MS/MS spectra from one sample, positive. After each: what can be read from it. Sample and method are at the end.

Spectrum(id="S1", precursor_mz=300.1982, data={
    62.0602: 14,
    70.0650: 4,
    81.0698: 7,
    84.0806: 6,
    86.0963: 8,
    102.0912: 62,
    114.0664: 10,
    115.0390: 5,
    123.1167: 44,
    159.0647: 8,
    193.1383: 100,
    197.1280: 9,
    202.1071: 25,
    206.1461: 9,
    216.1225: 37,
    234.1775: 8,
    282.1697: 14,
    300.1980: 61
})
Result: Small ions: 123.1167 C9H15+, 102.0912 C5H12NO+, 86.0963 C5H12N+, 84.0806 C5H10N+, 81.0698 C6H9+, 62.0602 C2H8NO+. No confident formula. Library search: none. Retention 539 s.

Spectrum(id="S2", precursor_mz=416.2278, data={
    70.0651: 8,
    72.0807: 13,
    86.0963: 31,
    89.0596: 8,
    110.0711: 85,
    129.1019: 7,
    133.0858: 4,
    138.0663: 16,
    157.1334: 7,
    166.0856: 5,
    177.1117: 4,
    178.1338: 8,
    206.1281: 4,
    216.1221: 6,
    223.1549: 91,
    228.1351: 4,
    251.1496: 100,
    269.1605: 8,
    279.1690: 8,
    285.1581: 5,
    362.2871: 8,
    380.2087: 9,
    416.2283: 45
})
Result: Tentatively CC(C)CC(NC(=O)C(N)Cc1cnc[nH]1)C(=O)NC(Cc1ccccc1)C(=O)O or a related isomer (C21H29N5O4, [M+H]+). Class: Polypeptides. Retention 540 s.
Annotated peaks: 70.0651 C4H8N+; 72.0807 C4H10N+; 86.0963 C5H12N+; 110.0711 C5H8N3+; 129.1019 C6H13N2O+; 138.0663 C6H8N3O+; 157.1334 C8H17N2O+; 166.0856 C9H12NO2+; 178.1338 C10H16N3+; 206.1281 C11H16N3O+; 216.1221 C10H18NO4+; 223.1549 C11H19N4O+; 251.1496 C12H19N4O2+; 269.1605 C12H21N4O3+; 279.1690 C15H23N2O3+; 380.2087 C21H26N5O2+ (2 H2O lost); 416.2283 precursor
Ranked candidates for C21H29N5O4 [M+H]+: CC(C)CC(NC(=O)C(N)Cc1cnc[nH]1)C(=O)NC(Cc1ccccc1)C(=O)O: 0.12; CC(C)CC(N)C(=O)NC(Cc1cnc[nH]1)C(=O)NC(Cc1ccccc1)C(=O)O: 0.09; CCC(C)C(NC(=O)C(N)Cc1cnc[nH]1)C(=O)NC(Cc1ccccc1)C(=O)O: 0.06; not listed: 0.73

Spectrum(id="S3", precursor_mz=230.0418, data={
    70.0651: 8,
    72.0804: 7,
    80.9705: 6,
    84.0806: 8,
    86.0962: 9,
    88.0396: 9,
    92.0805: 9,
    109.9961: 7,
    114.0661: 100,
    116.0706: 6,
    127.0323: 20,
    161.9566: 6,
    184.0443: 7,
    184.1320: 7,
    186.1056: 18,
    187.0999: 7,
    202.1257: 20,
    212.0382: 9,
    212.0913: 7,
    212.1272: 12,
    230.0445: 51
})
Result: Small ions: 116.0706 C5H10NO2+, 114.0661 C4H8N3O+, 88.0396 C3H6NO2+, 72.0804 C4H10N+, 70.0651 C4H8N+. No confident formula. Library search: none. Retention 540 s.

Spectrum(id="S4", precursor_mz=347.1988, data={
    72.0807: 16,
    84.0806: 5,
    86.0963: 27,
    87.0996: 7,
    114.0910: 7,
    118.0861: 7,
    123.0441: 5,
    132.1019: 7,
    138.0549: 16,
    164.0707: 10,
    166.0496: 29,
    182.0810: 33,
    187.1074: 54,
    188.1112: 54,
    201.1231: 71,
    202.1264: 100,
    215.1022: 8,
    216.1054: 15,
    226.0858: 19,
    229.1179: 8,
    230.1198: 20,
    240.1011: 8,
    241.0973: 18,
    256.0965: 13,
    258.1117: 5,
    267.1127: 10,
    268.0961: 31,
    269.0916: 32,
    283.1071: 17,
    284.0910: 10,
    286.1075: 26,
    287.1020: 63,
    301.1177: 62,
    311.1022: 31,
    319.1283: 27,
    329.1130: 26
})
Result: Small ions: 138.0549 C7H8NO2+, 132.1019 C6H14NO2+, 123.0441 C7H7O2+, 118.0861 C5H12NO2+, 114.0910 C6H12NO+, 86.0963 C5H12N+, 84.0806 C5H10N+, 72.0807 C4H10N+. Commonly read as 86.0963 (leucine or isoleucine immonium), though other structures fit. No confident formula. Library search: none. Retention 541 s.

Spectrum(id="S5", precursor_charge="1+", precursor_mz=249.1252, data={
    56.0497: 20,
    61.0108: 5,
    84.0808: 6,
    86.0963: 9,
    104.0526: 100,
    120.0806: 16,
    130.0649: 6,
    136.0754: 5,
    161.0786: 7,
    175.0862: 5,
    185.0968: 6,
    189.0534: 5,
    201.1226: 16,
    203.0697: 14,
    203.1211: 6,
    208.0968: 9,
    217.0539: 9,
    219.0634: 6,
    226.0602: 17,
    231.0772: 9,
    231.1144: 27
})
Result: Precursor loses H2O to 231.1144, CH4S to 201.1226. Small ions: 86.0963 C5H12N+, 84.0808 C5H10N+, 56.0497 C3H6N+. No confident formula. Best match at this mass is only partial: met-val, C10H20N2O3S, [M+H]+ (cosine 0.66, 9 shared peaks). Retention 543 s.

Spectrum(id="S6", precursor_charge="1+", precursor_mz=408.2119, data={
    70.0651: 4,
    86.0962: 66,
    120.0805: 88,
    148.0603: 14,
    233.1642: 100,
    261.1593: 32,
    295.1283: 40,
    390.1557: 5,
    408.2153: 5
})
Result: Likely formula C20H29N3O6 ([M+H]+, ion C20H30N3O6+). Class: Polypeptides. Retention 545 s.
Annotated peaks: 70.0651 C4H8N+; 86.0962 C5H12N+; 120.0805 C8H10N+; 148.0603 C5H10NO4+; 233.1642 C14H21N2O+; 261.1593 C15H21N2O2+; 295.1283 C14H19N2O5+; 408.2153 precursor
Ranked candidates for C20H29N3O6 [M+H]+: Leu-Phe-Glu, CC(C)CC(N)C(=O)NC(Cc1ccccc1)C(=O)NC(CCC(=O)O)C(=O)O: 0.28; Ile-Phe-Glu, CCC(C)C(N)C(=O)NC(Cc1ccccc1)C(=O)NC(CCC(=O)O)C(=O)O: 0.17; not listed: 0.55

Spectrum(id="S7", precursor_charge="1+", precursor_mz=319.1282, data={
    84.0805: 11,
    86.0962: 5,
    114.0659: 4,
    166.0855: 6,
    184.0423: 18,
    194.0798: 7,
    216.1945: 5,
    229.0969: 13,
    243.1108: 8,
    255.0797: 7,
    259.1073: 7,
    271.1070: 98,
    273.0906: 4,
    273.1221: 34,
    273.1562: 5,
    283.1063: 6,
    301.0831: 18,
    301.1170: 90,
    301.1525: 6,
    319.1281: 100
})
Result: Likely formula C16H18N2O5 ([M+H]+, ion C16H19N2O5+). Retention 545 s.
Annotated peaks: 84.0805 C5H10N+; 86.0962 C5H12N+; 166.0855 C9H12NO2+; 229.0969 C13H13N2O2+ (C3H6O3 lost); 259.1073 C14H15N2O3+ (C2H4O2 lost); 271.1070 C15H15N2O3+ (CH4O2 lost); 273.1221 C15H17N2O3+ (CH2O2 lost); 283.1063 C16H15N2O3+ (2 H2O lost); 301.1170 C16H17N2O4+ (H2O lost); 319.1281 precursor

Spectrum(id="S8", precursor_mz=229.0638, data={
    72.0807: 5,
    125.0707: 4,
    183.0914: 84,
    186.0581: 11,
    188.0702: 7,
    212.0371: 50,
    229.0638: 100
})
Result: Ion formula probably C9H13N2O3S+. This spectrum alone may not be enough to confirm it. Retention 545 s.

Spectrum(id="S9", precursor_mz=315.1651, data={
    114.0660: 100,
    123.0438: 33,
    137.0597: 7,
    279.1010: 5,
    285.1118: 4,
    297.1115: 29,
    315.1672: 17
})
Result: Small ions: 114.0660 C4H8N3O+. No confident formula. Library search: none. Retention 545 s.

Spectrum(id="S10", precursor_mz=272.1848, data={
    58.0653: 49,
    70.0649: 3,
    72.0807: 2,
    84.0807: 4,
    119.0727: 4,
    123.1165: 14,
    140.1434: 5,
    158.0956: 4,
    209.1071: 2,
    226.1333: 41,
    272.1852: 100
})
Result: Likely formula C14H25NO4 ([M+H]+, ion C14H26NO4+). Retention 546 s.
Annotated peaks: 58.0653 C3H8N+; 70.0649 C4H8N+; 72.0807 C4H10N+; 84.0807 C5H10N+; 123.1165 C9H15+; 140.1434 C9H18N+; 158.0956 C11H12N+; 272.1852 precursor
Ranked candidates for C14H25NO4 [M+H]+: COC(=O)CCC(=O)OC1CC(C)(C)NC(C)(C)C1: 0.17; CC1(C)CC(OC(=O)CCCC(=O)O)CC(C)(C)N1: 0.11; CC(CC(=O)OC1CC(C)(C)NC(C)(C)C1)C(=O)O: 0.04; not listed: 0.68

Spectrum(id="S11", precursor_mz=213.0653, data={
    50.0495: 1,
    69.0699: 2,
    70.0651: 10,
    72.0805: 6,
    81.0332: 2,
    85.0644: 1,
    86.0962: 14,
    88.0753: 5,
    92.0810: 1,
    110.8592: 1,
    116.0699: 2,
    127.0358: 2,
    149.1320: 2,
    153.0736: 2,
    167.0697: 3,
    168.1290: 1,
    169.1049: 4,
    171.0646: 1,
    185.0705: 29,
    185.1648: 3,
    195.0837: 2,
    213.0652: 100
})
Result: Ion formula C12H9N2O2+; adduct and structure open. Another ion of the same compound would help confirm this. Retention 546 s.

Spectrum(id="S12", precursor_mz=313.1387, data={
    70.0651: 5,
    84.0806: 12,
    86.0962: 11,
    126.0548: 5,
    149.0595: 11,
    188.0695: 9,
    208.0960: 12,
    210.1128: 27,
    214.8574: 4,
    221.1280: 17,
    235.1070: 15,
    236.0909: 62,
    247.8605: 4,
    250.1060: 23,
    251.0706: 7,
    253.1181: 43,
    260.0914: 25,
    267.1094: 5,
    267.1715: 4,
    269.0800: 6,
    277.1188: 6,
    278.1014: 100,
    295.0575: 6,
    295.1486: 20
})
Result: Ion formula probably C14H21N2O6+. Retention 547 s.
Annotated peaks: 70.0651 C4H8N+; 84.0806 C5H10N+; 86.0962 C5H12N+; 126.0548 C6H8NO2+; 149.0595 C9H9O2+; 188.0695 C11H10NO2+; 208.0960 C11H14NO3+; 210.1128 C11H16NO3+; 221.1280 C12H17N2O2+ (C2H4O4 lost); 235.1070 C12H15N2O3+ (C2H6O3 lost); 236.0909 C12H14NO4+ (C2H7NO2 lost); 250.1060 C13H16NO4+ (CH5NO2 lost); 253.1181 C12H17N2O4+ (C2H4O2 lost); 260.0914 C14H14NO4+ (2 H2O + NH3 lost); 278.1014 C14H16NO5+ (H2O + NH3 lost)

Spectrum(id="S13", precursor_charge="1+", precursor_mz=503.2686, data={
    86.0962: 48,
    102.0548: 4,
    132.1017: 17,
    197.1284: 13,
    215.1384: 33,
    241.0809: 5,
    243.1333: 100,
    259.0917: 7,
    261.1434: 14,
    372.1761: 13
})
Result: Tentatively CC(C)CC(N)C(=O)NC(CCC(=O)O)C(=O)NC(CCC(=O)O)C(=O)NC(CC(C)C)C(=O)O or a related isomer (C22H38N4O9, [M+H]+). Class: Polypeptides. Retention 547 s.
Annotated peaks: 86.0962 C5H12N+; 102.0548 C4H8NO2+; 132.1017 C6H14NO2+; 197.1284 C10H17N2O2+; 215.1384 C10H19N2O3+; 241.0809 C10H13N2O5+; 243.1333 C11H19N2O4+; 259.0917 C10H15N2O6+; 261.1434 C11H21N2O5+; 372.1761 C16H26N3O7+
Ranked candidates for C22H38N4O9 [M+H]+: CC(C)CC(N)C(=O)NC(CCC(=O)O)C(=O)NC(CCC(=O)O)C(=O)NC(CC(C)C)C(=O)O: 0.24; not listed: 0.76

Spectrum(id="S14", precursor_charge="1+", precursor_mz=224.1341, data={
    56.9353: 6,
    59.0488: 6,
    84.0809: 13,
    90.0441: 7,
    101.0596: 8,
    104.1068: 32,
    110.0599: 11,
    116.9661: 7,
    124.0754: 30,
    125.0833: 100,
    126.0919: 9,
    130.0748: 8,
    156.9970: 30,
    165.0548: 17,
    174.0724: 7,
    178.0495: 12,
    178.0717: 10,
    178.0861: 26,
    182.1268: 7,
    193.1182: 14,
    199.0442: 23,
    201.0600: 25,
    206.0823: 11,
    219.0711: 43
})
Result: No confident formula. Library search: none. Retention 549 s.

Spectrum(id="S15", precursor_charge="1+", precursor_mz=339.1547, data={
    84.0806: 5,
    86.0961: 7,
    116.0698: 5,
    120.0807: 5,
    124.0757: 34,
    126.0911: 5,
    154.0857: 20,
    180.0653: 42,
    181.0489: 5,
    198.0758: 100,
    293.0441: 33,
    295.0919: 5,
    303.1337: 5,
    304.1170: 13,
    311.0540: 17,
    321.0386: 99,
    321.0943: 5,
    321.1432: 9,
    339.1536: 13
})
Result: Likely formula C16H22N2O6 ([M+H]+, ion C16H23N2O6+). Retention 549 s.
Annotated peaks: 84.0806 C5H10N+; 86.0961 C5H12N+; 116.0698 C5H10NO2+; 120.0807 C8H10N+; 124.0757 C7H10NO+; 126.0911 C7H12NO+; 154.0857 C8H12NO2+; 180.0653 C9H10NO3+; 181.0489 C9H9O4+; 198.0758 C9H12NO4+; 295.0919 C13H15N2O6+ (C3H8 lost); 303.1337 C16H19N2O4+ (2 H2O lost); 304.1170 C16H18NO5+ (H2O + NH3 lost); 321.1432 C16H21N2O5+ (H2O lost); 339.1536 precursor
Ranked candidates for C16H22N2O6 [M+H]+: CC(C)CC(NC(=O)CN1C(=O)C2C3CCC(O3)C2C1=O)C(=O)O: 0.19; CCC(C)C(NC(=O)CN1C(=O)C2C3CCC(O3)C2C1=O)C(=O)O: 0.14; CCCCC(NC(=O)CN1C(=O)C2C3CCC(O3)C2C1=O)C(=O)O: 0.07; not listed: 0.60

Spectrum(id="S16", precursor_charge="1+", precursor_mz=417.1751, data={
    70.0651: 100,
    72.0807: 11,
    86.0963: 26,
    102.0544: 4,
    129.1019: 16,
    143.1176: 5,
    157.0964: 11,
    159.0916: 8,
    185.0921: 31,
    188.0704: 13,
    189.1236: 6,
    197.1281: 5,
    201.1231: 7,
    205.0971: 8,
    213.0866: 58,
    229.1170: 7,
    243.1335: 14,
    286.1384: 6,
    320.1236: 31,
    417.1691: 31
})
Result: Likely O=C(O)CC(NC(=O)C1CCCN1)C(=O)NC(Cc1c[nH]c2ccccc12)C(=O)O or a close isomer (C20H24N4O6, [M+H]+). Class: Carboxylic acids and derivatives. Retention 550 s.
Annotated peaks: 70.0651 C4H8N+; 72.0807 C4H10N+; 86.0963 C5H12N+; 102.0544 C4H8NO2+; 129.1019 C6H13N2O+; 143.1176 C7H15N2O+; 157.0964 C7H13N2O2+; 159.0916 C10H11N2+; 185.0921 C8H13N2O3+; 188.0704 C11H10NO2+; 189.1236 C8H17N2O3+; 197.1281 C10H17N2O2+; 201.1231 C9H17N2O3+; 205.0971 C11H13N2O2+; 213.0866 C9H13N2O4+; 229.1170 C10H17N2O4+; 243.1335 C11H19N2O4+; 286.1384 C12H20N3O5+; 320.1236 C15H18N3O5+ (C5H7NO lost)
Ranked candidates for C20H24N4O6 [M+H]+: O=C(O)CC(NC(=O)C1CCCN1)C(=O)NC(Cc1c[nH]c2ccccc12)C(=O)O: 0.71; not listed: 0.29

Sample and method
Species: Homo sapiens
Method: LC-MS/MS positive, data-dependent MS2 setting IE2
Material: stool
Extract: wet
Treatment: omnivore diet
Project: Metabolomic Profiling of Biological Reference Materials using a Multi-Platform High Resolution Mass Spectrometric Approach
